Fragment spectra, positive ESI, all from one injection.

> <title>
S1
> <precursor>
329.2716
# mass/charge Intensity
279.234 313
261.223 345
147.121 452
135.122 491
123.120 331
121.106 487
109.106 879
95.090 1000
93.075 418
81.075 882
Composition C19H37O4+; not identified further. Much of the strong signal is not assigned to this ion. Retention 6.6 min.

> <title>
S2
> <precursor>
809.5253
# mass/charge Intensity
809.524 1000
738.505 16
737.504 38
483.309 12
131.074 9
Ion formula probably C39H78NaO15+. This ion alone may not settle the call. Confidence 0.74. Retention 6.6 min.

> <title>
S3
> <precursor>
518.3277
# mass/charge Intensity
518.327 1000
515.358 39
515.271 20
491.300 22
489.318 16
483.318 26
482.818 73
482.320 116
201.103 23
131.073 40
Ion formula probably C26H49NO7P+. This scan alone may not settle the call. Retention 7.1 min.

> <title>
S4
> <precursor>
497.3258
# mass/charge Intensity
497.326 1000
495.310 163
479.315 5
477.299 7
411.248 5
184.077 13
Ion formula probably C29H46NaO5+. This scan alone may not settle the call. Retention 6.9 min.

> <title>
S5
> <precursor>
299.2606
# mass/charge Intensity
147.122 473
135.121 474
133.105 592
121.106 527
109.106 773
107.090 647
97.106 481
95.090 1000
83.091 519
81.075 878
Ion formula probably C18H35O3+. This scan alone may not settle the call. Much of the strong signal is not assigned to this ion. Retention 6.8 min.

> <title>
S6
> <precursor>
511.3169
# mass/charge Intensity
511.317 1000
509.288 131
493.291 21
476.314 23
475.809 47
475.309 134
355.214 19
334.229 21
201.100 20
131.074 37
Ion formula probably C26H49NaO6P+. This ion alone may not settle the call. Retention 6.8 min.

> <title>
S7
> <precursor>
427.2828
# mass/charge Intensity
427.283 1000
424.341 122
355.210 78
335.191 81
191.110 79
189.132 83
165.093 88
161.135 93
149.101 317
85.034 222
Ion formula probably C25H40NaO4+. This ion alone may not settle the call. Retention 6.7 min.

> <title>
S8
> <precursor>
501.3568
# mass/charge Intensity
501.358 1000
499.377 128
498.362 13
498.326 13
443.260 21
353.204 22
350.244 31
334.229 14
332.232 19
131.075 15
Ion formula probably C29H50NaO5+. This ion alone may not settle the call. Retention 6.8 min.

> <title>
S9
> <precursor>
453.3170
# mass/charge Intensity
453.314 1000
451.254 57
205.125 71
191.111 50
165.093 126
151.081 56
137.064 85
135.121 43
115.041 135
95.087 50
Formula candidates: C25H45N2O3S+, score 0.16. Retention 6.9 min.

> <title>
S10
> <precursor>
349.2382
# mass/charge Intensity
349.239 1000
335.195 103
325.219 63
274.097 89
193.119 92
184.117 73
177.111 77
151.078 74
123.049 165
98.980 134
Ion formula probably C21H33O4+. Retention 6.9 min.

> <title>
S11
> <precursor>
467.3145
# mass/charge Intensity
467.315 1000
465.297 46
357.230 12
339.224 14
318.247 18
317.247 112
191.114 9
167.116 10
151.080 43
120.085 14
Ion formula probably C28H44NaO4+. This scan alone may not settle the call. Retention 7.2 min.

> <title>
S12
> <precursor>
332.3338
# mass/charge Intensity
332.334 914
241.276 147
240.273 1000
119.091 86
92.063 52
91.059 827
Composition C23H42N+; not identified further. This scan alone may not settle the call. Much of the strong signal is not assigned to this ion. Retention 7.0 min.

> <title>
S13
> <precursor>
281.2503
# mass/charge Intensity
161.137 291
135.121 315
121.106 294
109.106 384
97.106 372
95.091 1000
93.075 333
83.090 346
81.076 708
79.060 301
Unknown. Retention 6.8 min.

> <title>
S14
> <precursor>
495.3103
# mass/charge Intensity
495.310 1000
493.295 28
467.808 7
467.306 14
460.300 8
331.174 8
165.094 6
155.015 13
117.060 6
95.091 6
Ion formula probably C26H43N2O7+. This scan alone may not settle the call. Retention 7.2 min.

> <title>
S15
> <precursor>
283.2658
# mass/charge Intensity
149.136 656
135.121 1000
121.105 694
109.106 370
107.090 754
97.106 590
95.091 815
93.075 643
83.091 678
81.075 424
Ion formula probably C18H35O2+. This scan alone may not settle the call. Much of the strong signal is not assigned to this ion. Retention 7.2 min.

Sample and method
Species: Mus musculus
MS platform: impact
This injection: extract: 50% methanol; time: day 0 post-infection; infection phase: pre; health: healthy; material: feces; latitude and longitude as deposited: 32.84 N, 117.26 W; method: LC-MS C18 positive ESI, maXis Impact; treatment: uninfected control
